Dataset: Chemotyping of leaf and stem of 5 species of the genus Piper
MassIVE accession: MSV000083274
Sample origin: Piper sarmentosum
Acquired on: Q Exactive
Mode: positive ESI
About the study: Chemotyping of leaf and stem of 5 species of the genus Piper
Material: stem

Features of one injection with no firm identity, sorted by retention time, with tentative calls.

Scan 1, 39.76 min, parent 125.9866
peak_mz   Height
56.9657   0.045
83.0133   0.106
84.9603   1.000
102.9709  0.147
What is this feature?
Reads as calcium adduct ion (CaC3H4NO2+).

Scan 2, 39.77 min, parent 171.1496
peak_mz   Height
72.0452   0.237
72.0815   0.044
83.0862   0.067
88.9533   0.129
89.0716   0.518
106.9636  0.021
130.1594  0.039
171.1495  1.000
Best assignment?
Tentatively 3-Cyclohexyl-1,1-dimethylurea, CN(C)C(=O)NC1CCCCC1 (C9H18N2O, [M+H]+).
Possible structures for C9H18N2O [M+H]+ (probability): 3-Cyclohexyl-1,1-dimethylurea, CN(C)C(=O)NC1CCCCC1: 0.55 | not listed: 0.45
Assigned peaks: 171.1495 = precursor | 89.0716 = C3H9N2O+ (C6H10 lost) | 83.0862 = C6H11+ (C3H8N2O lost) | 72.0815 = C4H10N+ (C5H9NO lost) | 72.0452 = C3H6NO+ (C6H13N lost)

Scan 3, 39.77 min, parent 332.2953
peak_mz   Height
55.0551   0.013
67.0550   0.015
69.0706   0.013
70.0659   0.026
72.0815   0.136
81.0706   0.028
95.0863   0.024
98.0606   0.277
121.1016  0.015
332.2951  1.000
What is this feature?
Likely formula C22H37NO ([M+H]+, ion C22H38NO+).
Assigned peaks: 332.2951 = precursor | 121.1016 = C9H13+ | 98.0606 = C5H8NO+ | 95.0863 = C7H11+ | 81.0706 = C6H9+ | 72.0815 = C4H10N+ | 70.0659 = C4H8N+ | 69.0706 = C5H9+ | 67.0550 = C5H7+ | 55.0551 = C4H7+

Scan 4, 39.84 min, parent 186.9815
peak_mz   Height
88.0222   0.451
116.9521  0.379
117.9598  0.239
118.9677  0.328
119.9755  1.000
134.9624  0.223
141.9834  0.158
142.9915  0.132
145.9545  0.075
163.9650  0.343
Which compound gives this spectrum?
Likely inorganic or metal-containing ion.

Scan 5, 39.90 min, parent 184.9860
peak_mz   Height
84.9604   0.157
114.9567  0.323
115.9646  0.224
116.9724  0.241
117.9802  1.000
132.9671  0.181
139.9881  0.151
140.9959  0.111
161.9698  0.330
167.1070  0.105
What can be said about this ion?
Likely inorganic or metal-containing ion.

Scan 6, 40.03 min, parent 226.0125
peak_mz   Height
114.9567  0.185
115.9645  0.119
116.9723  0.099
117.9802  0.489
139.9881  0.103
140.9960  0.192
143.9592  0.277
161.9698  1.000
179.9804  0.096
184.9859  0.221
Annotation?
Likely inorganic or metal-containing ion.

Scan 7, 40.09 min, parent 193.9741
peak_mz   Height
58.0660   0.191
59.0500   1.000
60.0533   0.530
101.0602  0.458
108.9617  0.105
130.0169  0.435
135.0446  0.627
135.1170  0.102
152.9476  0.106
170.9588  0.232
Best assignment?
No confident match or formula.

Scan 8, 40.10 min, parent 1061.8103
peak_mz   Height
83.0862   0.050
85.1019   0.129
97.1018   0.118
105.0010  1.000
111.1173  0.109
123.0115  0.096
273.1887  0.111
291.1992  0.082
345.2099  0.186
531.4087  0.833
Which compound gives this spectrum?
Best ion formula, uncertain: C60H117O10S2+.
Assigned peaks: 345.2099 = C18H33O4S+ | 291.1992 = C15H31O3S+ | 273.1887 = C15H29O2S+ | 123.0115 = C3H7O3S+ | 111.1173 = C8H15+ | 105.0010 = C3H5O2S+ | 97.1018 = C7H13+ | 85.1019 = C6H13+ | 83.0862 = C6H11+

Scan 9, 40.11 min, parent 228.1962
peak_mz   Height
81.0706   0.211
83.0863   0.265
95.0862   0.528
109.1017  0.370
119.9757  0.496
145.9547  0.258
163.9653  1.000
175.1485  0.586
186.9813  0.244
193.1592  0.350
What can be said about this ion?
Composition C13H26NO2+; not identified further.
Assigned peaks: 193.1592 = C13H21O+ (H2O + NH3 lost) | 175.1485 = C13H19+ (2 H2O + NH3 lost) | 109.1017 = C8H13+ | 95.0862 = C7H11+ | 83.0863 = C6H11+ | 81.0706 = C6H9+

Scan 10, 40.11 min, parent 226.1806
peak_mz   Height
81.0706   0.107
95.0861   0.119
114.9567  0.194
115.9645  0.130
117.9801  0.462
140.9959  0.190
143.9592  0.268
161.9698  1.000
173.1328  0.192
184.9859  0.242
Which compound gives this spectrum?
Best ion formula, uncertain: C13H24NO2+. A better scan would help confirm this. Some main peaks are unassigned, so the spectrum may be mixed.

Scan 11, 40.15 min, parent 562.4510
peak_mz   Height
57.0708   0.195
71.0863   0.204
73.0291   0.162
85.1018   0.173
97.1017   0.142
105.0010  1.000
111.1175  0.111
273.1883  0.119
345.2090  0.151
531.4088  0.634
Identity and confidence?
Formula candidates: C31H64NO5S+, score 0.11. Neutral losses: CH5N to 531.4088. Low-mass fragments fit 111.1175 C8H15+, 97.1017 C7H13+.

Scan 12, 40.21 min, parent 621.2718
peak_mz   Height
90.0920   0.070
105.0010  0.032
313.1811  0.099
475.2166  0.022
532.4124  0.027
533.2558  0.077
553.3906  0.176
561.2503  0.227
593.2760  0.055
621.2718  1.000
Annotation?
Neutral losses: CO to 593.2760, C2H4O2 to 561.2503. Low-mass fragments fit 90.0920 C4H12NO+.

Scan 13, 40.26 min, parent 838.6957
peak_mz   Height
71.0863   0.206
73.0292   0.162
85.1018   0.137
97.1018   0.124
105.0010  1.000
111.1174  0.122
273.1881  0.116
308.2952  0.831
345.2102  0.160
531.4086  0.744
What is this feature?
Low-mass fragments fit 111.1174 C8H15+, 97.1018 C7H13+.

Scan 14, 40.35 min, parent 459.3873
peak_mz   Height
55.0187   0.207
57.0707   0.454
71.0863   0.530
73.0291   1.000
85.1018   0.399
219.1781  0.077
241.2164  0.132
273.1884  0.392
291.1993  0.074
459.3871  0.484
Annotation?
Low-mass fragments fit 85.1018 C6H13+.

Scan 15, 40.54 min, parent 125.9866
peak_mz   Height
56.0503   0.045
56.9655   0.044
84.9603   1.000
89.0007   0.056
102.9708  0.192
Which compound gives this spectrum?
Likely inorganic or metal-containing ion.

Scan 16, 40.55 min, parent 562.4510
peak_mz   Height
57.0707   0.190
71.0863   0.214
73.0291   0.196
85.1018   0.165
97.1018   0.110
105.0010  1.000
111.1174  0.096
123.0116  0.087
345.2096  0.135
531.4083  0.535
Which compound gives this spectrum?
Likely formula C31H60O5S ([M+NH4]+, ion C31H64NO5S+).
Assigned peaks: 531.4083 = C30H59O5S+ (CH5N lost) | 123.0116 = C3H7O3S+ | 111.1174 = C8H15+ | 105.0010 = C3H5O2S+ | 97.1018 = C7H13+ | 85.1018 = C6H13+ | 73.0291 = C3H5O2+ | 71.0863 = C5H11+ | 57.0707 = C4H9+

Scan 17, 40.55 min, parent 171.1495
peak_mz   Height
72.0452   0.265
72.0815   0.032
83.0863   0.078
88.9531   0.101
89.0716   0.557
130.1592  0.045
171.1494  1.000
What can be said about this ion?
Tentatively 3-Cyclohexyl-1,1-dimethylurea, CN(C)C(=O)NC1CCCCC1 or a related isomer (C9H18N2O, [M+H]+).
Possible structures for C9H18N2O [M+H]+ (probability): 3-Cyclohexyl-1,1-dimethylurea, CN(C)C(=O)NC1CCCCC1: 0.46 | not listed: 0.54
Assigned peaks: 171.1494 = precursor | 89.0716 = C3H9N2O+ (C6H10 lost) | 83.0863 = C6H11+ (C3H8N2O lost) | 72.0815 = C4H10N+ (C5H9NO lost) | 72.0452 = C3H6NO+ (C6H13N lost)

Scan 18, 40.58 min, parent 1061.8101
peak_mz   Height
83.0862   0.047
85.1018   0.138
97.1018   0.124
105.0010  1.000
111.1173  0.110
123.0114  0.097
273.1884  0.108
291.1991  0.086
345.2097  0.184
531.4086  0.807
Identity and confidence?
Best ion formula, uncertain: C60H117O10S2+.
Assigned peaks: 345.2097 = C18H33O4S+ | 291.1991 = C15H31O3S+ | 273.1884 = C15H29O2S+ | 123.0114 = C3H7O3S+ | 111.1173 = C8H15+ | 105.0010 = C3H5O2S+ | 97.1018 = C7H13+ | 85.1018 = C6H13+ | 83.0862 = C6H11+

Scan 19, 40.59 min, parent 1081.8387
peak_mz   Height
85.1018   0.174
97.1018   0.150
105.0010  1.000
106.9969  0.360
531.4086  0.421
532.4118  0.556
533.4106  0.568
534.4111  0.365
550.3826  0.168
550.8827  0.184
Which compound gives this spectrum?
Low-mass fragments fit 97.1018 C7H13+, 85.1018 C6H13+.

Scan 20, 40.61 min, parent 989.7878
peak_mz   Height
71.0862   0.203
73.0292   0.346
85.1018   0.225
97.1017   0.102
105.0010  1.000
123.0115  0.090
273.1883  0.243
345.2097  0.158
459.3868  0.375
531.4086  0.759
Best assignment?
Low-mass fragments fit 97.1017 C7H13+, 85.1018 C6H13+.

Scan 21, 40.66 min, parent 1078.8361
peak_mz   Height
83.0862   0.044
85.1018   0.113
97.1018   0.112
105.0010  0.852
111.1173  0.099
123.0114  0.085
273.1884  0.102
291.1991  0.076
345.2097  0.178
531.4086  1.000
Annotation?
Low-mass fragments fit 111.1173 C8H15+, 97.1018 C7H13+.

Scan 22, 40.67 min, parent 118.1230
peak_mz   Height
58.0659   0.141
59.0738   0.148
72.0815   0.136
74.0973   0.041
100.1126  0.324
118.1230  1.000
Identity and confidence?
Likely N,N-Diethylethanolamine, CCN(CC)CCO (C6H15NO, [M+H]+). Class: Organonitrogen compounds.
Possible structures for C6H15NO [M+H]+ (probability): N,N-Diethylethanolamine, CCN(CC)CCO: 0.80 | not listed: 0.20
Assigned peaks: 118.1230 = precursor | 100.1126 = C6H14N+ (H2O lost) | 74.0973 = C4H12N+ (C2H4O lost) | 72.0815 = C4H10N+ (C2H6O lost) | 58.0659 = C3H8N+ (C3H8O lost)

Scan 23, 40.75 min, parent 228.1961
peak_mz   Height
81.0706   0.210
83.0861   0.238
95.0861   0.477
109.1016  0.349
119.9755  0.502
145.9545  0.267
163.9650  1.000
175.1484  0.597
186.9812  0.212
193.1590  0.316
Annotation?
Composition C13H26NO2+; not identified further.
Assigned peaks: 193.1590 = C13H21O+ (H2O + NH3 lost) | 175.1484 = C13H19+ (2 H2O + NH3 lost) | 109.1016 = C8H13+ | 95.0861 = C7H11+ | 83.0861 = C6H11+ | 81.0706 = C6H9+

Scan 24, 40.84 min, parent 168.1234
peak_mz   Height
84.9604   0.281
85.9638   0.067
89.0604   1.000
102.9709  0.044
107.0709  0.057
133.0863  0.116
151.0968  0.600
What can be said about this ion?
Tentatively Triethylene glycol, OCCOCCOCCO or a related isomer (C6H14O4, [M+NH4]+). Class: Organooxygen compounds.
Possible structures for C6H14O4 [M+NH4]+ (probability): Triethylene glycol, OCCOCCOCCO: 0.49 | not listed: 0.51
Assigned peaks: 151.0968 = C6H15O4+ (NH3 lost) | 133.0863 = C6H13O3+ (H2O + NH3 lost) | 107.0709 = C4H11O3+ (C2H7NO lost) | 89.0604 = C4H9O2+ (C2H9NO2 lost)

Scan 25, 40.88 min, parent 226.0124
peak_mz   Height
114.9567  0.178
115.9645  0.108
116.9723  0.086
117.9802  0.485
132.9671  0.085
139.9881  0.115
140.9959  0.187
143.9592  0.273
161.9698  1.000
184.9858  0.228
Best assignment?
Likely inorganic or metal-containing ion.

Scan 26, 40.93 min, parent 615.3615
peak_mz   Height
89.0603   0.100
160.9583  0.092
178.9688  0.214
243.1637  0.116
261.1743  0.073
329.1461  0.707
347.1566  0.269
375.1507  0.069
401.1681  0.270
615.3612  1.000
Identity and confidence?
Low-mass fragments fit 89.0603 C4H9O2+.

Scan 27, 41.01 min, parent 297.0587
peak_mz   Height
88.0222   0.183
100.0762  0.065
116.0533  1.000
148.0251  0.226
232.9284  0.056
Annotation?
Best ion formula, uncertain: C9H17N2O5S2+. A better scan would help confirm this.
Assigned peaks: 116.0533 = C5H10NS+ | 100.0762 = C5H10NO+ | 88.0222 = C3H6NS+

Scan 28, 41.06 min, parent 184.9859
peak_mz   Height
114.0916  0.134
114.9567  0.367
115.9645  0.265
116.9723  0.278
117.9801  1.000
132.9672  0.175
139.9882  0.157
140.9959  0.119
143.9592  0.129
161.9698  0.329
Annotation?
Likely inorganic or metal-containing ion.

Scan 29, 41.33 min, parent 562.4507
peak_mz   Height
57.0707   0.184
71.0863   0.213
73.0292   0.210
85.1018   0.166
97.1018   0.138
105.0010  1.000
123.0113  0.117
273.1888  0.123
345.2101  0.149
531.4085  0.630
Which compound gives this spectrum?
Neutral losses: CH5N to 531.4085. Low-mass fragments fit 97.1018 C7H13+.

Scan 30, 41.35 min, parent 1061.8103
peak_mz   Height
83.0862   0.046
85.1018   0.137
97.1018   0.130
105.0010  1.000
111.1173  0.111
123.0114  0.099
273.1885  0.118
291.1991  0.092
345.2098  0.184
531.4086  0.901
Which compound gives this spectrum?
Best ion formula, uncertain: C60H117O10S2+.
Assigned peaks: 345.2098 = C18H33O4S+ | 291.1991 = C15H31O3S+ | 273.1885 = C15H29O2S+ | 123.0114 = C3H7O3S+ | 111.1173 = C8H15+ | 105.0010 = C3H5O2S+ | 97.1018 = C7H13+ | 85.1018 = C6H13+ | 83.0862 = C6H11+

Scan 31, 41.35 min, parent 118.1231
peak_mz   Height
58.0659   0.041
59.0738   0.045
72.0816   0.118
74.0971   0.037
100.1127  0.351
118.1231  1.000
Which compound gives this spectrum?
Likely N,N-Diethylethanolamine, CCN(CC)CCO (C6H15NO, [M+H]+). Class: Organonitrogen compounds.
Possible structures for C6H15NO [M+H]+ (probability): N,N-Diethylethanolamine, CCN(CC)CCO: 0.80 | not listed: 0.20
Assigned peaks: 118.1231 = precursor | 100.1127 = C6H14N+ (H2O lost) | 74.0971 = C4H12N+ (C2H4O lost) | 72.0816 = C4H10N+ (C2H6O lost) | 58.0659 = C3H8N+ (C3H8O lost)

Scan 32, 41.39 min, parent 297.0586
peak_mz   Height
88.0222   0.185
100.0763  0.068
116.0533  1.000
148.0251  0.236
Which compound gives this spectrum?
Best ion formula, uncertain: C9H17N2O5S2+. A better scan would help confirm this.
Assigned peaks: 116.0533 = C5H10NS+ | 100.0763 = C5H10NO+ | 88.0222 = C3H6NS+

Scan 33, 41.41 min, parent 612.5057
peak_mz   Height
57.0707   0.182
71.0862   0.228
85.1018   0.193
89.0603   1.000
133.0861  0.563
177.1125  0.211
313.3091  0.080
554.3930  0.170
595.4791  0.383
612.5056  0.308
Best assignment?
Tentatively CCCCCCCCCCCCCCCCOCCOCCOCCOCCOCCOCCOCCOCCO or a related isomer (C32H66O9, [M+NH4]+). Class: Organooxygen compounds.
Possible structures for C32H66O9 [M+NH4]+ (probability): CCCCCCCCCCCCCCCCOCCOCCOCCOCCOCCOCCOCCOCCO: 0.52 | not listed: 0.48
Assigned peaks: 612.5056 = precursor | 595.4791 = C32H67O9+ (NH3 lost) | 85.1018 = C6H13+ | 71.0862 = C5H11+ | 57.0707 = C4H9+

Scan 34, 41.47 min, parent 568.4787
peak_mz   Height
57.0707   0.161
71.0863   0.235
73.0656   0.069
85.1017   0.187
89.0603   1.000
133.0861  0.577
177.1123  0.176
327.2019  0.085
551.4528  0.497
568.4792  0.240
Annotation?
Tentatively CCCCCCCCCCCCCCCCOCCOCCOCCOCCOCCOCCOCCO or a related isomer (C30H62O8, [M+NH4]+).
Possible structures for C30H62O8 [M+NH4]+ (probability): CCCCCCCCCCCCCCCCOCCOCCOCCOCCOCCOCCOCCO: 0.69 | not listed: 0.31
Assigned peaks: 568.4792 = precursor | 551.4528 = C30H63O8+ (NH3 lost) | 327.2019 = C14H31O8+ | 85.1017 = C6H13+ | 73.0656 = C4H9O+ | 71.0863 = C5H11+ | 57.0707 = C4H9+
